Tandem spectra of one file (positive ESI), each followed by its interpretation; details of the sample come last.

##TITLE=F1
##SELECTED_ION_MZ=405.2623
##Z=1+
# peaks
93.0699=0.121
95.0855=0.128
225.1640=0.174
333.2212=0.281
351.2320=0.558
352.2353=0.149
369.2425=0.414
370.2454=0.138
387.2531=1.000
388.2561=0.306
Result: C24H37O5+; most likely C24H36O5 as [M+H]+. No structure assigned. Likely class: Steroids and steroid derivatives. tR 3.7 min.
Peak assignments: 387.2531 C24H35O4+ (loss of H2O); 369.2425 C24H33O3+ (loss of 2 H2O); 351.2320 C24H31O2+ (loss of 3 H2O); 333.2212 C24H29O+ (loss of H8O4); 225.1640 C17H21+; 95.0855 C7H11+; 93.0699 C7H9+
Possible structures for C24H36O5 [M+H]+ (probability): 0.19 7beta-hydroxy-3,12-dioxo-5beta-cholan-24-oate, CC(CCC(=O)O)C1CCC2C3C(O)CC4CC(=O)CCC4(C)C3CC(=O)C12C; 0.05 3alpha-Hydroxy-1,7-dioxo-5beta-cholan-24-oic Acid, CC(CCC(=O)O)C1CCC2C3C(=O)CC4CC(O)CC(=O)C4(C)C3CCC12C; 0.05 6,7-diketolithocholic acid, CC(CCC(=O)O)C1CCC2C3C(=O)C(=O)C4CC(O)CCC4(C)C3CCC12C; 0.03 2beta,3beta-Dihydroxy-6-oxo-5alpha-chol-7-en-24-oic acid, CC(CCC(=O)O)C1CCC2C3=CC(=O)C4CC(O)C(O)CC4(C)C3CCC21C; 0.68 not listed

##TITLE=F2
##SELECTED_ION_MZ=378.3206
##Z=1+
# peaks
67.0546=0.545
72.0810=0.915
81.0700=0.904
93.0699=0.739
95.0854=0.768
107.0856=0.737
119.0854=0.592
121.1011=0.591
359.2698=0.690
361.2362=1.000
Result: Low-mass fragments fit 119.0854 C9H11+, 107.0856 C8H11+, 95.0854 C7H11+, 93.0699 C7H9+, 81.0700 C6H9+, 72.0810 C4H10N+, 67.0546 C5H7+. tR 3.7 min.

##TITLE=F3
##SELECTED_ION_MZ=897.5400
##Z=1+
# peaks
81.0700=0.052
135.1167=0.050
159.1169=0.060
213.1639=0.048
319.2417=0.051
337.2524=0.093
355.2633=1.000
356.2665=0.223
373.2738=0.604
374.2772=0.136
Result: Tentative composition C48H78N2NaO12+. Another ion of the same compound would help confirm this. tR 3.7 min.
Peak assignments: 373.2738 C24H37O3+; 355.2633 C24H35O2+; 337.2524 C24H33O+; 319.2417 C24H31+; 213.1639 C16H21+; 159.1169 C12H15+; 135.1167 C10H15+; 81.0700 C6H9+

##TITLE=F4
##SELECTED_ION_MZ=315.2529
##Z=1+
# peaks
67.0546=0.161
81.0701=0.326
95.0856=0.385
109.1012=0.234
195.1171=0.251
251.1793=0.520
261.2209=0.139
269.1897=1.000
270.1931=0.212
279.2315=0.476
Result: The ion is C18H35O4+. tR 3.7 min.

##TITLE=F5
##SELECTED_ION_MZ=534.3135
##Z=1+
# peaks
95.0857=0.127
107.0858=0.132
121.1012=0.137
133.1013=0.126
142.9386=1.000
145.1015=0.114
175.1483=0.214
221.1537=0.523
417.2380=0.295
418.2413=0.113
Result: Low-mass fragments fit 145.1015 C11H13+, 107.0858 C8H11+, 95.0857 C7H11+. tR 3.7 min.

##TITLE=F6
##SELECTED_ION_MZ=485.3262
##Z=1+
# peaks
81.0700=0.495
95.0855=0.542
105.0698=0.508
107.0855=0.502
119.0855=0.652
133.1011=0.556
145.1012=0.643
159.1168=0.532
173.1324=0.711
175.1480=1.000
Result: Low-mass fragments fit 173.1324 C13H17+, 159.1168 C12H15+, 145.1012 C11H13+, 119.0855 C9H11+, 107.0855 C8H11+, 105.0698 C8H9+, 95.0855 C7H11+, 81.0700 C6H9+. tR 3.8 min.

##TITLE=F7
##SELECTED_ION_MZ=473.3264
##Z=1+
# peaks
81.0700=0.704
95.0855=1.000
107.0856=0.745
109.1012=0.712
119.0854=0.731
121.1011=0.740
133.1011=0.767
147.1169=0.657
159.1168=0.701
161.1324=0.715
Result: The ion is C29H45O5+. A better scan would help confirm this. tR 3.8 min.
Peak assignments: 161.1324 C12H17+; 159.1168 C12H15+; 147.1169 C11H15+; 119.0854 C9H11+; 109.1012 C8H13+; 107.0856 C8H11+; 95.0855 C7H11+; 81.0700 C6H9+

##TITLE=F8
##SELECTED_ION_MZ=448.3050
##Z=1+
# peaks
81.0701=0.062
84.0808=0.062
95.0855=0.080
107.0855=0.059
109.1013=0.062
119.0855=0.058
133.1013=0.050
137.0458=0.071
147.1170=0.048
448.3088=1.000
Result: Low-mass fragments fit 147.1170 C11H15+, 137.0458 C5H5N4O+, 119.0855 C9H11+, 109.1013 C8H13+, 107.0855 C8H11+, 95.0855 C7H11+, 84.0808 C5H10N+, 81.0701 C6H9+. Possible markers: 84.0808 (lysine or pipecolate immonium). tR 3.7 min.

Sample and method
Organism or sample type: Mus musculus
MS platform: Q Exactive
Study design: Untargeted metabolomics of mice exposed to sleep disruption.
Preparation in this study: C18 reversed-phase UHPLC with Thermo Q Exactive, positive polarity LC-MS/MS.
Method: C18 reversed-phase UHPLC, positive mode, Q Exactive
Treatment: sleep disruption (group not specified)
Strain: C57BL/6N
Data set: ONR MouseStudy
Tags: Sleep disruption
